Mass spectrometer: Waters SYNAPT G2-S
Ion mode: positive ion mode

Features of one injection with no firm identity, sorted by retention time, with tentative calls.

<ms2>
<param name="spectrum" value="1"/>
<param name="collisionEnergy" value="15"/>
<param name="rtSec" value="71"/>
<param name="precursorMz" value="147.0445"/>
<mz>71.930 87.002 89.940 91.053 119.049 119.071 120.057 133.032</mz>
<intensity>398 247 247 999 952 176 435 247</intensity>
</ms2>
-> Best ion formula, uncertain: C9H7O2+. This ion alone may not settle the call.

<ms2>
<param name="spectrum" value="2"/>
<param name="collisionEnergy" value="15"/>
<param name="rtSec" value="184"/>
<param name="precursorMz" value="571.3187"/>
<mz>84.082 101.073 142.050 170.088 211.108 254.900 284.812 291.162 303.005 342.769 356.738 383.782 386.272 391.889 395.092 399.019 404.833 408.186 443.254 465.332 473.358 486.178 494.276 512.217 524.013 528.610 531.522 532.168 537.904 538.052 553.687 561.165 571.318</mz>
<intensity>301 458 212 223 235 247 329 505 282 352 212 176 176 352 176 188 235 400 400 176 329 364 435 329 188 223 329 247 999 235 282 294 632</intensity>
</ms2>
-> No formula scored well. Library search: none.

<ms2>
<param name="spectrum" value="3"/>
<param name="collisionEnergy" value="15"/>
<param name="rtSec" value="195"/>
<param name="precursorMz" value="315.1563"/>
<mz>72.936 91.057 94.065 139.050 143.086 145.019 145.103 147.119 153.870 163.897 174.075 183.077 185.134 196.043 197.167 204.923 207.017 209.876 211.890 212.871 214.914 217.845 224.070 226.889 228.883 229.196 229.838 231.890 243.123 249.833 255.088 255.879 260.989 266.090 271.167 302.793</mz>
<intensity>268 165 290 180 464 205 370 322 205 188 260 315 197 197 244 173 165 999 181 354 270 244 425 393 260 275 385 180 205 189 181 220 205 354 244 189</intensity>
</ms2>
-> Neutral losses: CO2 to 271.167. No formula scored well. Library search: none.

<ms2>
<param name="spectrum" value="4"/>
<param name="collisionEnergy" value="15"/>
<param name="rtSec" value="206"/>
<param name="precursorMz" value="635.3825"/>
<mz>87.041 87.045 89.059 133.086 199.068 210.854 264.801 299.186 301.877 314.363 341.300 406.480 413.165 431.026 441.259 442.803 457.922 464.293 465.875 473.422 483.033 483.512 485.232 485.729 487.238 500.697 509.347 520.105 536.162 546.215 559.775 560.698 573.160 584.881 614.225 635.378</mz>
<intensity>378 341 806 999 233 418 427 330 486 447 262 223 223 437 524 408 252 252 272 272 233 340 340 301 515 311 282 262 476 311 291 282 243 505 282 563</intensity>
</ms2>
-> No formula scored well. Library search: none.

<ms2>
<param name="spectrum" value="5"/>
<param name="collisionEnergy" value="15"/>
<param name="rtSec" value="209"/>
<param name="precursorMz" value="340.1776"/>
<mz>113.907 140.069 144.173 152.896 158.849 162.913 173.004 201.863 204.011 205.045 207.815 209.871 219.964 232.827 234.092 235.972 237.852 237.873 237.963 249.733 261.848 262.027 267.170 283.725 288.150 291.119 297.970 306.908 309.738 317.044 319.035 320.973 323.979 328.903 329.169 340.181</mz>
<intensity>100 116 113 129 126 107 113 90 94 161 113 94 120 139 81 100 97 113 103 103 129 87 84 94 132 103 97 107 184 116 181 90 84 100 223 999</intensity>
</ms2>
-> Reads as multiply charged ion. This ion alone may not settle the call.

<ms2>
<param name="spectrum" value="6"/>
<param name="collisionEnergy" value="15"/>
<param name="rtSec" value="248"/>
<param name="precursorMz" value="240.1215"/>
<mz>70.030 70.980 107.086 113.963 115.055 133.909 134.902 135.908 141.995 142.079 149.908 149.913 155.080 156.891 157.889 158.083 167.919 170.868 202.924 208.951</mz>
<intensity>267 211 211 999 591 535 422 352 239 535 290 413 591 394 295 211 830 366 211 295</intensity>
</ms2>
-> No formula scored well. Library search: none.

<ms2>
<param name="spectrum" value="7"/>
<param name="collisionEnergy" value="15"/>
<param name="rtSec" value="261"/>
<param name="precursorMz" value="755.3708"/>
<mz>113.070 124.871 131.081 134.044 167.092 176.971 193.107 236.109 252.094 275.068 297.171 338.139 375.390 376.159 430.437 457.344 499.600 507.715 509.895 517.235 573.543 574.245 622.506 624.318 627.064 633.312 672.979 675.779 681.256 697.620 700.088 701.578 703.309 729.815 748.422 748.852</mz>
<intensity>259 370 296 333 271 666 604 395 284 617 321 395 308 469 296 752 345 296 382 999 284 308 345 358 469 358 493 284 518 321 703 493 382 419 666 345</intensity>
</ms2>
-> No formula scored well. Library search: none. The spectrum may be mixed.

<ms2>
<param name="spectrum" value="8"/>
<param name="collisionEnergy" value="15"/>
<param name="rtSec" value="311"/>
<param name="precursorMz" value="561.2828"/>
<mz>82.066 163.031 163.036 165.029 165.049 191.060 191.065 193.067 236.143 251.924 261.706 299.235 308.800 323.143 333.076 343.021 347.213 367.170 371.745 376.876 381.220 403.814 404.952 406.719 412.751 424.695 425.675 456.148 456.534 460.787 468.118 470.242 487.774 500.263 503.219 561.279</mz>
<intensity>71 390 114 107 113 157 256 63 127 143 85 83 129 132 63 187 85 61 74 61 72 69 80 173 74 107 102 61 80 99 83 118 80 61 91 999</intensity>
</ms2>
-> Neutral losses: C6H12O6 to 381.220. No formula scored well. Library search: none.

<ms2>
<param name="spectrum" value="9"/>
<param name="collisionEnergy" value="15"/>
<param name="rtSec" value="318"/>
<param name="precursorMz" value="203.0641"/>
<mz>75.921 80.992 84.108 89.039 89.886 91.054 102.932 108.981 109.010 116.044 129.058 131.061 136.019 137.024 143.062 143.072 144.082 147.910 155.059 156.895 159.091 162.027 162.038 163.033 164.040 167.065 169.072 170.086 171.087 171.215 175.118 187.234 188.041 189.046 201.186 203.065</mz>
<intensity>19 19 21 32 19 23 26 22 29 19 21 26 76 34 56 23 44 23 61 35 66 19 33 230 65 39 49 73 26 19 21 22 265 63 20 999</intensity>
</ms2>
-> Best ion formula, uncertain: C11H11N2S+. The call may need more than this one scan.
Peak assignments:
  m/z 203.065 C11H11N2S+ precursor
  m/z 188.041 C10H8N2S+•
  m/z 164.040 C8H8N2S+•
  m/z 163.033 C8H7N2S+
  m/z 162.038 C9H8NS+
  m/z 159.091 C10H11N2+
  m/z 144.082 C10H10N+
  m/z 131.061 C8H7N2+
  m/z 109.010 C6H5S+
  m/z 91.054 C7H7+
  m/z 89.039 C7H5+
Candidates, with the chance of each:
  1,6-dimethyl-[1,3]thiazolo[3,2-a]benzimidazole, Cc1ccc2c(c1)nc1scc(C)n12 as [M+H]+ 0.20
  1,4-dimethyl-[1,3]thiazolo[3,2-a]benzimidazol-4-ium, Cc1csc2n1c1ccccc1[n+]2C as [M]+ 0.11
  Cc1ccc2nc3scc(C)n3c2c1 as [M+H]+ (in silico) 0.07
  something else 0.62

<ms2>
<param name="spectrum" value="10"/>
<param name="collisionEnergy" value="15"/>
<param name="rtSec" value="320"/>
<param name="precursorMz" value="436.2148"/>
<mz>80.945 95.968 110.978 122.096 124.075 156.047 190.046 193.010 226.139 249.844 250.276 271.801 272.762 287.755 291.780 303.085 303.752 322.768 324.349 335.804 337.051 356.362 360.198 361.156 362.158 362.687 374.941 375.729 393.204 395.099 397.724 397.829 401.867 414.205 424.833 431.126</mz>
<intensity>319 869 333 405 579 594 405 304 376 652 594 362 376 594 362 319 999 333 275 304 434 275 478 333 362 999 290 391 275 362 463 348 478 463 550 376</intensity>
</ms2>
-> Reads as multiply charged ion. This ion alone may not settle the call.

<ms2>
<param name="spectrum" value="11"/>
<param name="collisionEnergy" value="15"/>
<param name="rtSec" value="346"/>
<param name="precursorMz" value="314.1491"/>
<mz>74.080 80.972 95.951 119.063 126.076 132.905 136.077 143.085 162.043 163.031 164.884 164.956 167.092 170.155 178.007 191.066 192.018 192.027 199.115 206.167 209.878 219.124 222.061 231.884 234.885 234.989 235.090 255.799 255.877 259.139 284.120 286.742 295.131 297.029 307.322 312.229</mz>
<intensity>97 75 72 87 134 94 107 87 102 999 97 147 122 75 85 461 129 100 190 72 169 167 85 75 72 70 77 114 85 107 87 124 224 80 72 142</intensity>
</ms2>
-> No formula scored well. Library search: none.

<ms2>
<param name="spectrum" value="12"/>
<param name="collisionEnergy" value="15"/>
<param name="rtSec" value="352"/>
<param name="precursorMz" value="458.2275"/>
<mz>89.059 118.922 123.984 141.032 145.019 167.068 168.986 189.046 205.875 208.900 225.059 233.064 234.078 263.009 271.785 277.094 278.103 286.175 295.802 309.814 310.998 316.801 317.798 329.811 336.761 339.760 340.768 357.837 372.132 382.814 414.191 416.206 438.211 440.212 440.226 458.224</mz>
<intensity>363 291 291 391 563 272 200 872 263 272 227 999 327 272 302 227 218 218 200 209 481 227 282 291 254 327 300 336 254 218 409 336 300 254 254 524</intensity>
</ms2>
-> Ranked ion formulas (unconfirmed): C18H41N3O4PS2+ 0.16. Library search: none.

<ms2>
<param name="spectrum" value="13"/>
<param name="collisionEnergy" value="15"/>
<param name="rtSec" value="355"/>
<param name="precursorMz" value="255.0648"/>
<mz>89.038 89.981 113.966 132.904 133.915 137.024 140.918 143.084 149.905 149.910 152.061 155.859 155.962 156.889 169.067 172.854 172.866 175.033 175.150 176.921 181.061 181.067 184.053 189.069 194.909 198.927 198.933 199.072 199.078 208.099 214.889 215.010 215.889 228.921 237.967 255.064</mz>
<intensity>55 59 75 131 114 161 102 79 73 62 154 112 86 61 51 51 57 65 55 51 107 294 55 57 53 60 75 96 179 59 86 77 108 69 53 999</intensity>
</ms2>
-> Best ion formula, uncertain: C15H11O4+.

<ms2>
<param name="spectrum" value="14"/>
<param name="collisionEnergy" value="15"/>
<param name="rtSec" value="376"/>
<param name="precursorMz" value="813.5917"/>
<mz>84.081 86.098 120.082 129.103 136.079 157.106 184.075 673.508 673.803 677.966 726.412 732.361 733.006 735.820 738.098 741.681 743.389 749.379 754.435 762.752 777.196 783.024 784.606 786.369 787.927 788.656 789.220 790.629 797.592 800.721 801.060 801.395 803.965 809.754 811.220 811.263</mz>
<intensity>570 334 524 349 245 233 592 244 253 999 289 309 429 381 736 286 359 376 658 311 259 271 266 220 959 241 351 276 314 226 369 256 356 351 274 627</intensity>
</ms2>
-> No formula scored well. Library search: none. The spectrum may be mixed.

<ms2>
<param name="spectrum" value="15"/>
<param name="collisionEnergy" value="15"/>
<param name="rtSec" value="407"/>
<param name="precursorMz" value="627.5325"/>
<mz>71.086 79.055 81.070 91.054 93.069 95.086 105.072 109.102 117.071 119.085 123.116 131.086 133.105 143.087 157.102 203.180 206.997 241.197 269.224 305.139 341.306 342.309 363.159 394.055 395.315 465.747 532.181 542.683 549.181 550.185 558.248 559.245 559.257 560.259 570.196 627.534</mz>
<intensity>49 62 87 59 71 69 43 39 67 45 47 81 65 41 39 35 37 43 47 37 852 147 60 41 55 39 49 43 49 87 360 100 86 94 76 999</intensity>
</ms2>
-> Best ion formula, uncertain: C41H71O4+.
Peak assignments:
  m/z 627.534 C41H71O4+ precursor
  m/z 395.315 C24H43O4+
  m/z 341.306 C21H41O3+
  m/z 203.180 C15H23+
  m/z 157.102 C12H13+
  m/z 131.086 C10H11+
  m/z 119.085 C9H11+
  m/z 109.102 C8H13+
  m/z 95.086 C7H11+
  m/z 93.069 C7H9+
  m/z 91.054 C7H7+
  m/z 81.070 C6H9+
  m/z 79.055 C6H7+
  m/z 71.086 C5H11+

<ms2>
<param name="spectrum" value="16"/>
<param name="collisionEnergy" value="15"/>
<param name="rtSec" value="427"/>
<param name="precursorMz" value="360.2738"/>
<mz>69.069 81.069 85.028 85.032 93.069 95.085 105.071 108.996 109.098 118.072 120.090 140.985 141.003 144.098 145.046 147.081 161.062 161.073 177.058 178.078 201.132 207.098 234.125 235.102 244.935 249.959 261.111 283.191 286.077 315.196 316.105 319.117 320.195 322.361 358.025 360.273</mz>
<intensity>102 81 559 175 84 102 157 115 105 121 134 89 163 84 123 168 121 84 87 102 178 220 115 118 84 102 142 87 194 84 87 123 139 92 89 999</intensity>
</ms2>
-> No formula scored well. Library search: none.
